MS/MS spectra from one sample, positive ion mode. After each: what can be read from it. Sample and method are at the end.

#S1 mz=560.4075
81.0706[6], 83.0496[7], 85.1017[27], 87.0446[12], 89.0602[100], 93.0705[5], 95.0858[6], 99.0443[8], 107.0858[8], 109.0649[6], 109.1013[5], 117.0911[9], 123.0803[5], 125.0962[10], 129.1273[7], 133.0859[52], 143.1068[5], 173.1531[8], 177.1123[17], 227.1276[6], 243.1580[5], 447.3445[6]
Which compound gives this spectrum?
Ranked ion formulas (unconfirmed): C30H59NO6P+ (93% of fragment height). The first would be C30H58NO6P as [M+H]+. Under C30H59NO6P+: fragments: 173.1531 C10H21O2+, 143.1068 C8H15O2+, 129.1273 C8H17O+, 125.0962 C8H13O+, 123.0803 C8H11O+, 117.0911 C6H13O2+, 109.1013 C8H13+, 109.0649 C7H9O+, 107.0858 C8H11+, 99.0443 C5H7O2+, 95.0858 C7H11+, 93.0705 C7H9+, 87.0446 C4H7O2+, 85.1017 C6H13+, 83.0496 C5H7O+, 81.0706 C6H9+. Observed at 4.1 min.

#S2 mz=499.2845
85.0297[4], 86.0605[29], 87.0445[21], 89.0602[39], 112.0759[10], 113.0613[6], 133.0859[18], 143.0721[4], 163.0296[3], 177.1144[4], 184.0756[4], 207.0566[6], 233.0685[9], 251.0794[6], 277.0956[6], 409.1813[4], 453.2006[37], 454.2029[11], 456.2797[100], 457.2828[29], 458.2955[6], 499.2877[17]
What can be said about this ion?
Precursor loses HNCO to 456.2797. Fragments with one fitting formula: 112.0759 C6H10NO+, 89.0602 C4H9O2+, 87.0445 C4H7O2+, 86.0605 C4H8NO+. Possible markers: 89.0602 (polyethylene glycol unit). Observed at 2.1 min.

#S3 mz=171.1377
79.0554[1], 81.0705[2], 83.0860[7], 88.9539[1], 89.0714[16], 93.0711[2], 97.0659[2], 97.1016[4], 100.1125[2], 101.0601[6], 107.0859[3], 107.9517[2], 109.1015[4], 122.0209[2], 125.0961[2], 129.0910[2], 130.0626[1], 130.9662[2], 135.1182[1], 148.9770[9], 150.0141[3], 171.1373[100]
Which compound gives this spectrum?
Likely formula C10H18O2 ([M+H]+, ion C10H19O2+). Observed at 4.3 min.

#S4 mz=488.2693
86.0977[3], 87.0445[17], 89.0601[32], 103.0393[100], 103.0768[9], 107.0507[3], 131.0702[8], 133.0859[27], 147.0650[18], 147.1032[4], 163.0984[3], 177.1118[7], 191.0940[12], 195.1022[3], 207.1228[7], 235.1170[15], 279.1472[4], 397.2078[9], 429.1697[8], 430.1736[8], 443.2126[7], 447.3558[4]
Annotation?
Likely formula C20H38O12 ([M+NH4]+, ion C20H42NO12+). Likely class: Carboxylic acids and derivatives. Observed at 2.2 min.
Candidates for C20H38O12 [M+NH4]+, with the chance of each: CCOC(=O)COCCOCCOCCOCCOCCOCCOCCOCC(=O)O (in silico) (0.15); COC(=O)CCOCCOCCOCCOCCOCCOCCOCCOCC(=O)O (0.13); COC(=O)COCCOCCOCCOCCOCCOCCOCCOCC(=O)OC (0.04); CC(=O)OCCOCCOCCOCCOCCOCCOCCOCCOCC(=O)O (0.03); none of these (0.65)
Annotated peaks: 443.2126 C18H35O12+ (C2H7N lost); 397.2078 C17H33O10+ (C3H9NO2 lost); 235.1170 C10H19O6+; 207.1228 C9H19O5+; 191.0940 C11H13NO2+•; 177.1118 C8H17O4+; 147.0650 C6H11O4+; 131.0702 C6H11O3+; 103.0393 C4H7O3+; 89.0601 C4H9O2+; 87.0445 C4H7O2+

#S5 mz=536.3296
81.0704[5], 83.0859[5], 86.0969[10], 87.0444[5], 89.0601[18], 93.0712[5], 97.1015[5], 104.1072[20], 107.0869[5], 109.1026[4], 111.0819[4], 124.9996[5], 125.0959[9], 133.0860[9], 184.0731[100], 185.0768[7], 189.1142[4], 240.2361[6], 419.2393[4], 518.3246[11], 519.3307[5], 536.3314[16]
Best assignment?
Fragments with one fitting formula: 104.1072 C5H14NO+, 89.0601 C4H9O2+, 86.0969 C5H12N+, 81.0704 C6H9+. Possible markers: 104.1072 (choline), 89.0601 (polyethylene glycol unit). Observed at 4.3 min.

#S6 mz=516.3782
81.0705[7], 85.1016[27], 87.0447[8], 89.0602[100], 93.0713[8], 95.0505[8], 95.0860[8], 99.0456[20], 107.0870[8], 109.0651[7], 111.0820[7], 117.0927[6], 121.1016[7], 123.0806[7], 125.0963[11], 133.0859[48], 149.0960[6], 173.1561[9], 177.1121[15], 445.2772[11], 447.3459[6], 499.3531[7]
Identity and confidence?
Fragments with one fitting formula: 149.0960 C10H13O+, 125.0963 C8H13O+, 123.0806 C8H11O+, 121.1016 C9H13+, 109.0651 C7H9O+, 95.0860 C7H11+, 89.0602 C4H9O2+, 87.0447 C4H7O2+, 85.1016 C6H13+, 81.0705 C6H9+. Possible markers: 89.0602 (polyethylene glycol unit). Observed at 4.1 min.

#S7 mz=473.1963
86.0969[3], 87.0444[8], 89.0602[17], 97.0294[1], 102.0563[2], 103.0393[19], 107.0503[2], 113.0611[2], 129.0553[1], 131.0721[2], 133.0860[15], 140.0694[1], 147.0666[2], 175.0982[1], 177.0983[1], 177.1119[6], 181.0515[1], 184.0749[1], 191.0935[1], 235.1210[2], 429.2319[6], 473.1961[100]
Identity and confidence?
Fragments with one fitting formula: 147.0666 C7H7N4+, 129.0553 C6H9O3+, 103.0393 C4H7O3+, 89.0602 C4H9O2+, 87.0444 C4H7O2+, 86.0969 C5H12N+. Possible markers: 89.0602 (polyethylene glycol unit). Observed at 2.2 min.

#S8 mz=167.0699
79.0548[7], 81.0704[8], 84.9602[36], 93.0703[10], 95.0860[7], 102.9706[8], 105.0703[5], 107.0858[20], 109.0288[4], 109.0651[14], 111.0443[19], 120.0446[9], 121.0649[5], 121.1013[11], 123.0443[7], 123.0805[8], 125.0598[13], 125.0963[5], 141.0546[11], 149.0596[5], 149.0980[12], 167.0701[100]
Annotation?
Composition C9H11O3+; not identified further. Observed at 2.4 min.
Annotated peaks: 167.0701 precursor; 149.0596 C9H9O2+ (H2O lost); 141.0546 C7H9O3+ (C2H2 lost); 125.0598 C7H9O2+ (C2H2O lost); 123.0805 C8H11O+ (CO2 lost); 123.0443 C7H7O2+ (C2H4O lost); 121.0649 C8H9O+ (CH2O2 lost); 111.0443 C6H7O2+ (C3H4O lost); 109.0651 C7H9O+ (C2H2O2 lost); 109.0288 C6H5O2+ (C3H6O lost); 105.0703 C8H9+ (CH2O3 lost); 95.0860 C7H11+ (C2O3 lost); 93.0703 C7H9+ (C2H2O3 lost); 81.0704 C6H9+ (C3H2O3 lost); 79.0548 C6H7+ (C3H4O3 lost)

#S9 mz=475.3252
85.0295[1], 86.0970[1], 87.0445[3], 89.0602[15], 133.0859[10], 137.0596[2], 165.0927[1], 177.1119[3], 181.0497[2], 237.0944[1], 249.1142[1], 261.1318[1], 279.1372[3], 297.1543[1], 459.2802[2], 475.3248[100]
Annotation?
Tentatively O=C1CCCCC(=O)NCCCCCCNC(=O)CCCCC(=O)NCCCCCCN1 (C24H44N4O4, [M+Na]+). Likely class: Lactams. Another ion of the same compound would help confirm this. Observed at 2.5 min.
Annotated peaks: 475.3248 precursor; 297.1543 C11H22N4NaO4+; 261.1318 C11H18N4NaO2+; 181.0497 C9H9O4+; 137.0596 C8H9O2+; 87.0445 C4H7O2+; 86.0970 C5H12N+

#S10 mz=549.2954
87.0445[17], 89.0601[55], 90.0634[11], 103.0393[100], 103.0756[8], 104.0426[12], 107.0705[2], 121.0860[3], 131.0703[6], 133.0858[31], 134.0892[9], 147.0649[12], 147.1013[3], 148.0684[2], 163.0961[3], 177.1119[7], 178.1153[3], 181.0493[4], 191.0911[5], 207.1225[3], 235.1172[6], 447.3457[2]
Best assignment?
Fragments with one fitting formula: 131.0703 C6H11O3+, 103.0756 C5H11O2+, 103.0393 C4H7O3+, 89.0601 C4H9O2+, 87.0445 C4H7O2+. Possible markers: 89.0601 (polyethylene glycol unit). Observed at 2.5 min.

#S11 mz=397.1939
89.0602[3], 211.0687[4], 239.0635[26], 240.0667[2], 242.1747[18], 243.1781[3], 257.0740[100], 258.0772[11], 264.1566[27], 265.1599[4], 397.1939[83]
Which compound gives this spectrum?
Ranked ion formulas (unconfirmed): C17H30N2NaO7+ (79% of fragment height). Observed at 3.2 min.

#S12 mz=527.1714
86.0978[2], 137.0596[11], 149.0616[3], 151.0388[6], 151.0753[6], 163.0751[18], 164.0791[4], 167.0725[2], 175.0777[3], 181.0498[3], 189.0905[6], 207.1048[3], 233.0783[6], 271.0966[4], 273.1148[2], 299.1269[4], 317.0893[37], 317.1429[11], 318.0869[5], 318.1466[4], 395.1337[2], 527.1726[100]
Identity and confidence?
Likely formula C22H32O13 ([M+Na]+, ion C22H32NaO13+). Observed at 2.3 min.
Candidates for C22H32O13 [M+Na]+, with the chance of each: COc1cc(C=CCO)cc(OC)c1OC1OC(COC2OCC(O)(CO)C2O)C(O)C(O)C1O (0.17); none of these (0.83)
Annotated peaks: 527.1726 precursor; 395.1337 C19H23O9+; 299.1269 C16H20NaO4+; 271.0966 C16H15O4+; 233.0783 C11H14NaO4+; 189.0905 C12H13O2+; 181.0498 C9H9O4+; 163.0751 C10H11O2+; 151.0753 C9H11O2+; 151.0388 C8H7O3+; 137.0596 C8H9O2+

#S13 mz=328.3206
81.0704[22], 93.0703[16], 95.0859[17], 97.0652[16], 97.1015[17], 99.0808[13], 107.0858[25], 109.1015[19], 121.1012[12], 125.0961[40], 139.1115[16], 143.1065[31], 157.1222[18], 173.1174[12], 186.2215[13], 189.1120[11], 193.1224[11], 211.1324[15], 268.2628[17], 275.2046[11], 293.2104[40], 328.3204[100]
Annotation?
Tentative composition C20H42NO2+. Observed at 4.2 min.
Annotated peaks: 328.3204 precursor; 268.2628 C17H34NO+ (C3H8O lost); 186.2215 C12H28N+; 157.1222 C9H17O2+; 143.1065 C8H15O2+; 139.1115 C9H15O+; 125.0961 C8H13O+; 121.1012 C9H13+; 109.1015 C8H13+; 107.0858 C8H11+; 99.0808 C6H11O+; 97.1015 C7H13+; 97.0652 C6H9O+; 95.0859 C7H11+; 93.0703 C7H9+; 81.0704 C6H9+

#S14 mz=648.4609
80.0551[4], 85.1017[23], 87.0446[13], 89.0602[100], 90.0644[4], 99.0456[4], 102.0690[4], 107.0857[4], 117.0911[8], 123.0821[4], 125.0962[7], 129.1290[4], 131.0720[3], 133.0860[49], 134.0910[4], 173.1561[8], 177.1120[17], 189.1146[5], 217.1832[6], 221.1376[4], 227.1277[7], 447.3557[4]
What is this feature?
Fragments with one fitting formula: 125.0962 C8H13O+, 117.0911 C6H13O2+, 89.0602 C4H9O2+, 87.0446 C4H7O2+, 85.1017 C6H13+. Possible markers: 89.0602 (polyethylene glycol unit). Ranked ion formulas (unconfirmed): C34H67NO8P+ (77% of fragment height). Observed at 4.2 min.

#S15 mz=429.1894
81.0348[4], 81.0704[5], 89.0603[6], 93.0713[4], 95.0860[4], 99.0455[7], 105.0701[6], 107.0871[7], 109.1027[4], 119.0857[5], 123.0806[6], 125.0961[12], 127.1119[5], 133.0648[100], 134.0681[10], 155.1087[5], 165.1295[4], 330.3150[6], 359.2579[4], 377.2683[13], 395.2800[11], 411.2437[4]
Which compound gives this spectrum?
Fragments with one fitting formula: 125.0961 C8H13O+, 123.0806 C8H11O+, 105.0701 C8H9+, 89.0603 C4H9O2+. Observed at 4.1 min.

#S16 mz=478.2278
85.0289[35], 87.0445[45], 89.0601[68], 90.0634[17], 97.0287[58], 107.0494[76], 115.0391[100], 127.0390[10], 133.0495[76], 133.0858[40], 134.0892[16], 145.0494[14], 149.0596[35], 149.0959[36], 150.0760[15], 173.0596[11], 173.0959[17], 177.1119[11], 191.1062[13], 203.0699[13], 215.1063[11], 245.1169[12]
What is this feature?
Tentatively CC(CCc1ccc(O)cc1)OC1OC(COC2OCC(O)(CO)C2O)C(O)C(O)C1O or a related isomer (C21H32O11, [M+NH4]+). Likely class: Fatty Acyls. Observed at 2.2 min.
Candidates for C21H32O11 [M+NH4]+, with the chance of each: CC(CCc1ccc(O)cc1)OC1OC(COC2OCC(O)(CO)C2O)C(O)C(O)C1O (0.62); CC(CCc1ccc(O)cc1)OC1OC(COC2OC(CO)C(O)C2O)C(O)C(O)C1O (0.06); CC(CCc1ccc(O)cc1)OC1OC(COC2OCC(O)C(O)C2O)C(O)C(O)C1O (0.03); none of these (0.29)
Annotated peaks: 245.1169 C15H17O3+; 215.1063 C14H15O2+; 203.0699 C12H11O3+; 191.1062 C12H15O2+; 177.1119 C8H17O4+; 173.0959 C12H13O+; 173.0596 C11H9O2+; 150.0760 C5H12NO4+; 149.0959 C10H13O+; 149.0596 C9H9O2+; 145.0494 C6H9O4+; 133.0495 C5H9O4+; 127.0390 C6H7O3+; 115.0391 C5H7O3+; 107.0494 C7H7O+; 97.0287 C5H5O2+; 89.0601 C4H9O2+; 87.0445 C4H7O2+; 85.0289 C4H5O2+

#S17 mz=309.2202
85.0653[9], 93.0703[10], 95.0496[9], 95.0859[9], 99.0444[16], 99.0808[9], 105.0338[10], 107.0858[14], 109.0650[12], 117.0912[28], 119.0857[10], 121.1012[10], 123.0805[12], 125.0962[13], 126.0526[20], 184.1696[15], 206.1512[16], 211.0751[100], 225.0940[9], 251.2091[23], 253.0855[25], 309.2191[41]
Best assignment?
Fragments with one fitting formula: 125.0962 C8H13O+, 123.0805 C8H11O+, 121.1012 C9H13+, 119.0857 C9H11+, 117.0912 C6H13O2+, 109.0650 C7H9O+, 107.0858 C8H11+, 99.0808 C6H11O+, 99.0444 C5H7O2+, 95.0859 C7H11+, 95.0496 C6H7O+, 93.0703 C7H9+, 85.0653 C5H9O+. Observed at 2.9 min.

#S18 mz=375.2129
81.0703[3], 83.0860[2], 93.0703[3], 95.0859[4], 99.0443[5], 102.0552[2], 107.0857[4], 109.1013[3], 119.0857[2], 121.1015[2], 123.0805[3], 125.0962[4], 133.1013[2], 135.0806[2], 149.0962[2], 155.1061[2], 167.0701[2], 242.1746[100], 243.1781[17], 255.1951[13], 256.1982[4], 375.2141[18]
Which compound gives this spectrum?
Fragments with one fitting formula: 99.0443 C5H7O2+. Ranked ion formulas (unconfirmed): C17H31N2O7+ (87% of fragment height). Observed at 3.9 min.

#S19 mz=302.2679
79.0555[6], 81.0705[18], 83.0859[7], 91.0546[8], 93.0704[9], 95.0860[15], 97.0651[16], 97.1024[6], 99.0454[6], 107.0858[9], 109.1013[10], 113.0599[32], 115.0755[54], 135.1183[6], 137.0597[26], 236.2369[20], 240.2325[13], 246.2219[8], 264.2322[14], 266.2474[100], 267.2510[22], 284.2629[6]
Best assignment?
Likely formula C17H35NO3 ([M+H]+, ion C17H36NO3+). Observed at 4.3 min.
Annotated peaks: 266.2474 C17H32NO+ (2 H2O lost); 240.2325 C15H30NO+ (C2H6O2 lost); 236.2369 C16H30N+ (CH6O3 lost); 115.0755 C6H11O2+; 113.0599 C6H9O2+; 109.1013 C8H13+; 107.0858 C8H11+; 97.0651 C6H9O+; 95.0860 C7H11+; 93.0704 C7H9+; 91.0546 C7H7+; 83.0859 C6H11+; 81.0705 C6H9+

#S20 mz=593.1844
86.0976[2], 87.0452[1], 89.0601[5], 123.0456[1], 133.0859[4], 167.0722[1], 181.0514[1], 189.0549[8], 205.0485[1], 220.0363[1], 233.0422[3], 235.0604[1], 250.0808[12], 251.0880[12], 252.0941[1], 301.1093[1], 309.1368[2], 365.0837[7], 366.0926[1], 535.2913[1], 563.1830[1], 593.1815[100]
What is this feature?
Fragments with one fitting formula: 89.0601 C4H9O2+. Possible markers: 89.0601 (polyethylene glycol unit). Observed at 2.3 min.

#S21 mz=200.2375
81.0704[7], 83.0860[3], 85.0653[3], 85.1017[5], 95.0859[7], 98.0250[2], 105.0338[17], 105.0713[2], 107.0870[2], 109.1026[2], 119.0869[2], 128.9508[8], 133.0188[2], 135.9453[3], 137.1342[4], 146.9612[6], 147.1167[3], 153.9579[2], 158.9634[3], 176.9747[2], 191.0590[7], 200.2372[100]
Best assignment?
Tentative composition C13H30N+. Observed at 3.7 min.

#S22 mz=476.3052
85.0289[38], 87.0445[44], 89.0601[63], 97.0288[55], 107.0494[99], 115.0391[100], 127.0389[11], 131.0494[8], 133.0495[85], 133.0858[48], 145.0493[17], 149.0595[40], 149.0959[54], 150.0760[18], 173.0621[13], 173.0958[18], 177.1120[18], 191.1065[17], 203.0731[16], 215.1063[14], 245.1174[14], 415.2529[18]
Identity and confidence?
Tentatively decaethylene glycol, OCCOCCOCCOCCOCCOCCOCCOCCOCCOCCO (C20H42O11, [M+NH4]+). Likely class: Organooxygen compounds. Observed at 2.2 min.
Candidates for C20H42O11 [M+NH4]+, with the chance of each: decaethylene glycol, OCCOCCOCCOCCOCCOCCOCCOCCOCCOCCO (0.53); none of these (0.47)
Annotated peaks: 415.2529 C18H39O10+ (C2H7NO lost); 245.1174 C15H17O3+; 215.1063 C14H15O2+; 191.1065 C12H15O2+; 177.1120 C8H17O4+; 173.0958 C12H13O+; 150.0760 C5H12NO4+; 149.0959 C10H13O+; 149.0595 C9H9O2+; 145.0493 C6H9O4+; 133.0495 C5H9O4+; 131.0494 C9H7O+; 127.0389 C6H7O3+; 115.0391 C5H7O3+; 107.0494 C7H7O+; 97.0288 C5H5O2+; 89.0601 C4H9O2+; 87.0445 C4H7O2+; 85.0289 C4H5O2+

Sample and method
Source given for the study: environmental samples
Acquired on: Q Exactive
Extract: 50% ethanol swab
Setting: roommates apartment
Material: surface swab
Title: MS Human Habitat Group 4
